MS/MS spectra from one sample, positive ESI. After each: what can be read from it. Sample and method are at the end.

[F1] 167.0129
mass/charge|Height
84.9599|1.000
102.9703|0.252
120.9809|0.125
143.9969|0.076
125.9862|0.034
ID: Likely inorganic or metal-containing ion. Estimated probability 0.80. Eluted at 4.6 min.

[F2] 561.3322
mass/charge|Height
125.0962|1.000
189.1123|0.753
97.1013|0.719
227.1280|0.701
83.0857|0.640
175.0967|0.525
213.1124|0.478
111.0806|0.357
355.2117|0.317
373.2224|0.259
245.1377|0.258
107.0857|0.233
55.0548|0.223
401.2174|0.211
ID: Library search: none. Formula: undetermined. Fragments with one fitting formula: 111.0806 C7H11O+, 107.0857 C8H11+, 97.1013 C7H13+, 83.0857 C6H11+, 55.0548 C4H7+. Eluted at 4.6 min.

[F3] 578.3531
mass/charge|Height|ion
125.0962|1.000|
227.1281|0.904|C12H19O4+
189.1123|0.899|C9H17O4+
83.0857|0.698|C6H11+
97.1013|0.698|C7H13+
175.0967|0.562|C8H15O4+
213.1124|0.540|C11H17O4+
373.2224|0.470|C19H33O7+
355.2118|0.445|C19H31O6+
387.2383|0.376|C20H35O7+
111.0806|0.360|C7H11O+
401.2169|0.360|C20H33O8+
245.1381|0.345|C12H21O5+
525.3061|0.262|C28H45O9+ (loss of 2 H2O + NH3)
ID: Tentative composition C28H52NO11+. Eluted at 4.6 min.

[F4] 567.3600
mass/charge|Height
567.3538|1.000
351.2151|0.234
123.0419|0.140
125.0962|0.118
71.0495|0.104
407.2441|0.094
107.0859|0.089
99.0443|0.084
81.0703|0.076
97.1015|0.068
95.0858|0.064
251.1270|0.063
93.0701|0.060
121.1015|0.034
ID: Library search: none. Formula: undetermined. Fragments with one fitting formula: 107.0859 C8H11+, 99.0443 C5H7O2+, 97.1015 C7H13+, 95.0858 C7H11+, 93.0701 C7H9+, 81.0703 C6H9+, 71.0495 C4H7O+. Eluted at 4.6 min.

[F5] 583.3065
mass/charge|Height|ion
583.3074|1.000|C28H48NaO11+ precursor
395.2039|0.213|C19H32NaO7+
211.0945|0.159|C9H16NaO4+
125.0962|0.151|
227.1281|0.136|C12H19O4+
97.1013|0.114|C7H13+
409.2198|0.112|C20H34NaO7+
83.0857|0.105|C6H11+
123.0418|0.091|C5H8NaO2+
197.0782|0.081|C8H14NaO4+
423.1971|0.077|
189.1126|0.075|C9H17O4+
107.0857|0.068|C8H11+
183.0995|0.058|C8H16NaO3+
ID: Tentative composition C28H48NaO11+. Estimated probability 0.57. Eluted at 4.6 min.

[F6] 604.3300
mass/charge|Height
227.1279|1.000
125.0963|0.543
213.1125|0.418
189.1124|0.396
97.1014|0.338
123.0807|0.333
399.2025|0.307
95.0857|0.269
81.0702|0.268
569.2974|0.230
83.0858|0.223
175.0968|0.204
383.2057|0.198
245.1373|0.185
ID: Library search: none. Candidate ion formulas, none certain: C29H50NO12+ 0.18. Fragments with one fitting formula: 97.1014 C7H13+, 95.0857 C7H11+, 83.0858 C6H11+, 81.0702 C6H9+. Eluted at 4.6 min.

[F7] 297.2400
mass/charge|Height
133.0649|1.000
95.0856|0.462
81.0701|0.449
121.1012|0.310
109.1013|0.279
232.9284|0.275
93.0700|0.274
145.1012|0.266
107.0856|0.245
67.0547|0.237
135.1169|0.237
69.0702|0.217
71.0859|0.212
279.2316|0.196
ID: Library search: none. Candidate ion formulas, none certain: C16H34NaO3+ 0.16. Fragments with one fitting formula: 95.0856 C7H11+, 93.0700 C7H9+, 81.0701 C6H9+, 71.0859 C5H11+, 69.0702 C5H9+, 67.0547 C5H7+. Eluted at 4.6 min.

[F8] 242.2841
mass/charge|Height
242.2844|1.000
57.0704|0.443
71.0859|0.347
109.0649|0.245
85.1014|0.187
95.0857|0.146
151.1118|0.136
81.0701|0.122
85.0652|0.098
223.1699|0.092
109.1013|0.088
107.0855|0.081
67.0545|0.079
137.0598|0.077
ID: The ion is C16H36N+. Eluted at 4.6 min.

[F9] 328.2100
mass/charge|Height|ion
93.0700|1.000|C7H9+
98.9843|0.923|
99.0442|0.283|C5H7O2+
125.0962|0.252|
111.0805|0.230|C7H11O+
107.0857|0.227|C8H11+
95.0855|0.223|C7H11+
81.0702|0.197|C6H9+
91.0543|0.197|C7H7+
109.1013|0.165|C8H13+
275.2003|0.148|
83.0857|0.138|C6H11+
143.1068|0.136|C8H15O2+
121.1014|0.135|
ID: C17H30NO5+; most likely C17H26O5 as [M+NH4]+. No structure assigned. Estimated probability 0.86. Eluted at 4.7 min.

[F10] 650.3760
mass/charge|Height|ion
227.1281|1.000|C12H19O4+
189.1123|0.559|C9H17O4+
125.0962|0.528|
97.1013|0.410|C7H13+
445.2437|0.265|C22H37O9+
109.1014|0.217|C8H13+
415.2338|0.217|C21H35O8+
427.2327|0.183|C22H35O8+
399.2384|0.168|C21H35O7+
245.1382|0.158|C12H21O5+
173.1178|0.157|C9H17O3+
397.2220|0.151|C21H33O7+
83.0858|0.121|C6H11+
67.0547|0.119|C5H7+
ID: Tentative composition C31H56NO13+. Eluted at 4.7 min.

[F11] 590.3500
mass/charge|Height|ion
227.1281|1.000|C12H19O4+
123.0806|0.919|
125.0962|0.811|
189.1123|0.800|C9H17O4+
97.1013|0.541|C7H13+
369.2272|0.472|C20H33O6+
413.2171|0.440|C21H33O8+
245.1382|0.357|C12H21O5+
555.3179|0.311|C29H47O10+ (loss of H2O + NH3)
385.2224|0.305|C20H33O7+
81.0701|0.287|C6H9+
95.0857|0.282|C7H11+
243.1225|0.268|C12H19O5+
187.0965|0.258|C9H15O4+
ID: Tentative composition C29H52NO11+. Estimated probability 0.67. Eluted at 4.7 min.

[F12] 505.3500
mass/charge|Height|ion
505.3553|1.000|C30H49O6+ precursor
107.0857|0.112|C8H11+
109.1014|0.094|C8H13+
125.0963|0.093|
95.0856|0.076|C7H11+
81.0702|0.069|C6H9+
93.0700|0.067|C7H9+
127.1116|0.064|C8H15O+
487.3416|0.062|C30H47O5+ (loss of H2O)
135.1166|0.062|C10H15+
97.1013|0.058|C7H13+
133.1012|0.057|
83.0857|0.054|C6H11+
123.1168|0.054|C9H15+
ID: Tentative composition C30H49O6+. A better scan would help confirm this. Estimated probability 0.51. Eluted at 4.7 min.

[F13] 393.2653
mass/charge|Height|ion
376.2599|1.000|C23H36O4+•
393.2641|0.329|C23H37O5+ precursor
149.0236|0.293|C8H5O3+
107.0857|0.222|C8H11+
99.0439|0.214|C5H7O2+
125.0963|0.191|
123.0417|0.191|
123.0806|0.179|
95.0857|0.179|C7H11+
127.1118|0.169|C8H15O+
109.1015|0.165|C8H13+
81.0703|0.162|C6H9+
150.0271|0.162|
149.0961|0.162|C10H13O+
ID: Tentative composition C23H37O5+. Estimated probability 0.76. Eluted at 4.7 min.

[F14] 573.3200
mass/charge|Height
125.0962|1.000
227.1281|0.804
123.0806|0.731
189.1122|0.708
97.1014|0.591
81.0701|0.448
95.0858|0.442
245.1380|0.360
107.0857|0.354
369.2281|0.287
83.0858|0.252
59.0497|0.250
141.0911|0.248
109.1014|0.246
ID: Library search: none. Candidate ion formulas, none certain: C29H50O9P+ 0.32; C36H45O6+ 0.24. Fragments with one fitting formula: 141.0911 C8H13O2+, 109.1014 C8H13+, 107.0857 C8H11+, 97.1014 C7H13+, 95.0858 C7H11+, 83.0858 C6H11+, 81.0701 C6H9+, 59.0497 C3H7O+. Eluted at 4.7 min.

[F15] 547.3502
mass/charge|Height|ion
125.0963|1.000|
97.1013|0.718|C7H13+
189.1124|0.703|C9H17O4+
387.2383|0.526|C20H35O7+
227.1281|0.263|C12H19O4+
369.2278|0.250|C20H33O6+
55.0548|0.243|C4H7+
359.2435|0.234|C19H35O6+
245.1385|0.228|C12H21O5+
107.0856|0.225|C8H11+
83.0858|0.224|C6H11+
143.1069|0.216|C8H15O2+
217.1439|0.160|C11H21O4+
79.0546|0.146|C6H7+
ID: C28H51O10+; most likely C28H50O10 as [M+H]+. No structure assigned. Estimated probability 0.84. Eluted at 4.7 min.

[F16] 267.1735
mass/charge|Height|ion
85.0650|1.000|C5H9O+
267.1742|0.515|C19H23O+ precursor
151.1120|0.139|C10H15O+
249.1858|0.107|
71.0860|0.095|C5H11+
95.0857|0.085|C7H11+
249.1635|0.084|C19H21+ (loss of H2O)
81.0702|0.080|C6H9+
99.0804|0.072|C6H11O+
109.1012|0.058|C8H13+
183.1172|0.054|C14H15+ (loss of C5H8O)
93.0700|0.054|C7H9+
107.0856|0.052|C8H11+
121.1013|0.048|
ID: Tentative composition C19H23O+. Estimated probability 0.75. Eluted at 4.7 min.

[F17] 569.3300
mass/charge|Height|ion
569.3277|1.000|C28H50NaO10+ precursor
125.0962|0.256|
409.2191|0.237|C20H34NaO7+
97.1012|0.218|C7H13+
381.2251|0.196|C19H34NaO6+
107.0857|0.171|C8H11+
95.0857|0.125|C7H11+
183.1003|0.120|C8H16NaO3+
83.0858|0.113|C6H11+
211.0936|0.109|C9H16NaO4+
227.1274|0.107|C12H19O4+
189.1114|0.086|C9H17O4+
55.0546|0.086|C4H7+
143.1058|0.079|C8H15O2+
ID: Tentative composition C28H50NaO10+. Eluted at 4.7 min.

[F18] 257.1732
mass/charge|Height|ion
123.0805|1.000|
141.0910|0.914|C8H13O2+
97.0649|0.852|C6H9O+
95.0856|0.570|C7H11+
81.0701|0.565|C6H9+
71.0859|0.146|C5H11+
99.0806|0.139|C6H11O+
67.0546|0.068|C5H7+
79.0545|0.068|C6H7+
109.1012|0.067|C8H13+
105.0702|0.060|C8H9+
240.0966|0.056|
83.0859|0.046|C6H11+
97.1012|0.046|C7H13+
ID: C14H25O4+; most likely C14H24O4 as [M+H]+. No structure assigned. Estimated probability 0.82. Eluted at 4.7 min.

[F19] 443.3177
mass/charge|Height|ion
127.1119|1.000|C8H15O+
107.0857|0.906|C8H11+
109.1014|0.831|C8H13+
95.0856|0.782|C7H11+
121.1013|0.750|
425.3051|0.730|C28H41O3+ (loss of H2O)
99.0442|0.606|C5H7O2+
81.0702|0.595|C6H9+
133.1013|0.571|
71.0495|0.566|C4H7O+
59.0497|0.508|C3H7O+
93.0701|0.504|C7H9+
135.1168|0.472|C10H15+
125.0961|0.457|
ID: Tentative composition C28H43O4+. A better scan would help confirm this. Estimated probability 0.85. Eluted at 4.7 min.

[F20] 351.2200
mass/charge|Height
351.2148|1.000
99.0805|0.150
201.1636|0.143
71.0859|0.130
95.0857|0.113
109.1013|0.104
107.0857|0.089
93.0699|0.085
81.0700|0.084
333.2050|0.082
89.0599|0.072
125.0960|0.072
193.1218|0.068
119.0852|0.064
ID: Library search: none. Formula: undetermined. Fragments with one fitting formula: 119.0852 C9H11+, 109.1013 C8H13+, 107.0857 C8H11+, 99.0805 C6H11O+, 95.0857 C7H11+, 93.0699 C7H9+, 89.0599 C4H9O2+, 81.0700 C6H9+, 71.0859 C5H11+. Eluted at 4.7 min.

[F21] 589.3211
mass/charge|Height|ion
227.1280|1.000|C12H19O4+
125.0962|0.656|
189.1122|0.565|C9H17O4+
97.1013|0.464|C7H13+
213.1123|0.437|C11H17O4+
83.0857|0.399|C6H11+
401.2173|0.338|C20H33O8+
383.2068|0.310|C20H31O7+
175.0967|0.250|C8H15O4+
111.0805|0.218|C7H11O+
153.0912|0.200|C9H13O2+
415.2329|0.197|C21H35O8+
397.2224|0.152|C21H33O7+
107.0856|0.140|C8H11+
ID: Tentative composition C29H49O12+. Eluted at 4.7 min.

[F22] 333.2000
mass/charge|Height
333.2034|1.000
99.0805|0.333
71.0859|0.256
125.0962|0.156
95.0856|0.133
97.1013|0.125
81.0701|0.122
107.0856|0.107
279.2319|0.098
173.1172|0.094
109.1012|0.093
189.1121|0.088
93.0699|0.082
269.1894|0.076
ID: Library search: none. Formula: undetermined. Fragments with one fitting formula: 109.1012 C8H13+, 107.0856 C8H11+, 99.0805 C6H11O+, 97.1013 C7H13+, 95.0856 C7H11+, 93.0699 C7H9+, 81.0701 C6H9+, 71.0859 C5H11+. Eluted at 4.7 min.

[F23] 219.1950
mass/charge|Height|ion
71.0859|1.000|C5H11+
89.0599|0.948|
57.0704|0.824|C4H9+
186.1090|0.449|
107.0705|0.385|C4H11O3+
177.1039|0.232|
91.0543|0.166|
81.0701|0.149|C6H9+
201.1639|0.145|
172.9525|0.138|
56.9653|0.132|
95.0857|0.115|C7H11+
121.1014|0.111|
159.1169|0.104|
ID: C12H27O3+; most likely C12H26O3 as [M+H]+. No structure assigned. Estimated probability 0.84. Eluted at 4.7 min.
Possible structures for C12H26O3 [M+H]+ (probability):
  2-(2-octoxyethoxy)ethanol, CCCCCCCCOCCOCCO 10%
  something else 90%

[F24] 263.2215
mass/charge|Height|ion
89.0598|1.000|
71.0859|0.500|C5H11+ (piece *CCCCC)
57.0704|0.342|C4H9+ (piece *CCCC)
151.0966|0.236|C6H15O4+ (piece *OCCOCCOCCO)
133.0860|0.168|
107.0703|0.055|C4H11O3+ (piece *OCCOCCO)
129.0699|0.036|
69.0703|0.030|
91.0542|0.028|
73.0650|0.020|
ID: [M+H]+ of C14H30O4, probably 2-[2-(2-octoxyethoxy)ethoxy]ethanol, CCCCCCCCOCCOCCOCCO. Likely class: Organooxygen compounds. Estimated probability 0.71. Eluted at 4.7 min.
Possible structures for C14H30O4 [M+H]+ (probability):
  2-[2-(2-octoxyethoxy)ethoxy]ethanol, CCCCCCCCOCCOCCOCCO 71%
  2-[2-[2-(2-ethylhexoxy)ethoxy]ethoxy]ethanol, CCCCC(CC)COCCOCCOCCO 4%
  something else 25%

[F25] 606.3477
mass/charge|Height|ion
227.1280|1.000|C12H19O4+
125.0961|0.486|
189.1121|0.461|C9H17O4+
213.1122|0.457|C11H17O4+
401.2170|0.456|C20H33O8+
97.1013|0.317|C7H13+
383.2066|0.313|C20H31O7+
83.0857|0.278|C6H11+
415.2328|0.224|C21H35O8+
175.0966|0.224|C8H15O4+
397.2222|0.177|C21H33O7+
111.0805|0.147|C7H11O+
153.0910|0.134|C9H13O2+
245.1383|0.133|C12H21O5+
ID: Tentative composition C29H52NO12+. Eluted at 4.7 min.

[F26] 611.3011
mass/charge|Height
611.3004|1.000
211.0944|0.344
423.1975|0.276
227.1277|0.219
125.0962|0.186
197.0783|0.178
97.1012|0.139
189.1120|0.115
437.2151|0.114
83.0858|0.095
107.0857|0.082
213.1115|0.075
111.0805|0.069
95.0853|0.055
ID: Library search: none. Formula: undetermined. Fragments with one fitting formula: 111.0805 C7H11O+, 107.0857 C8H11+, 97.1012 C7H13+, 95.0853 C7H11+, 83.0858 C6H11+. Eluted at 4.7 min.

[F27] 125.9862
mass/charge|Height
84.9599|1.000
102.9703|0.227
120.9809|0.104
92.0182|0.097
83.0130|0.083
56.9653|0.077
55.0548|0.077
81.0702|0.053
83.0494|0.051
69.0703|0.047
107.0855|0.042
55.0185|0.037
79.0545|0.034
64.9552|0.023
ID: Reads as calcium adduct ion (CaC3H4NO2+). Estimated probability 0.65. Eluted at 4.7 min.

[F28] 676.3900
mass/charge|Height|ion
227.1281|1.000|C12H19O4+
125.0962|0.419|
89.0598|0.357|C4H9O2+
189.1121|0.327|C9H17O4+
97.1012|0.285|C7H13+
163.1119|0.272|C11H15O+
59.0497|0.198|C3H7O+
453.2477|0.198|C24H37O8+
265.1426|0.193|C15H21O4+
107.0856|0.190|C8H11+
415.2332|0.187|C21H35O8+
71.0859|0.171|C5H11+
133.0862|0.161|
397.2241|0.157|C21H33O7+
ID: C33H58NO13+; most likely C33H54O13 as [M+NH4]+. No structure assigned. A better scan would help confirm this. Estimated probability 0.75. Eluted at 4.8 min.

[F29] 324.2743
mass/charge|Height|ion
89.0598|1.000|C4H9O2+
71.0859|0.408|C5H11+
307.2473|0.382|C16H35O5+ (loss of NH3)
133.0860|0.367|
195.1227|0.264|C8H19O5+
57.0704|0.224|C4H9+
177.1123|0.083|C8H17O4+
107.0703|0.068|C4H11O3+
201.1850|0.065|
151.0965|0.048|C6H15O4+
69.0703|0.041|C5H9+
165.0911|0.039|
73.0651|0.034|
308.2509|0.032|
ID: [M+NH4]+ of C16H34O5; best candidate, uncertain: CCCCCCCCOCCOCCOCCOCCO. Likely class: Organooxygen compounds. Estimated probability 0.65. Eluted at 4.8 min.
Possible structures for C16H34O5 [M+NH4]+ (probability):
  CCCCCCCCOCCOCCOCCOCCO 65%
  something else 35%

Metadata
Species: Homo sapiens
Acquired on: Q Exactive
Preparation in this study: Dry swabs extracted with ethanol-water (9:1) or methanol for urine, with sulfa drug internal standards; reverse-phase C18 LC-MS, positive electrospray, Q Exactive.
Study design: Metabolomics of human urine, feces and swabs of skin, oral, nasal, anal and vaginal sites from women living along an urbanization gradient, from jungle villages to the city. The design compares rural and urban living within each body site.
Method: C18 positive ESI, Q Exactive
Clinical group: healthy
Extract: ethanol-water (9:1)
Material: anal region
Title: Amerindians UrbanizationGradient
Keywords: feces, urine, skin, urban
Repository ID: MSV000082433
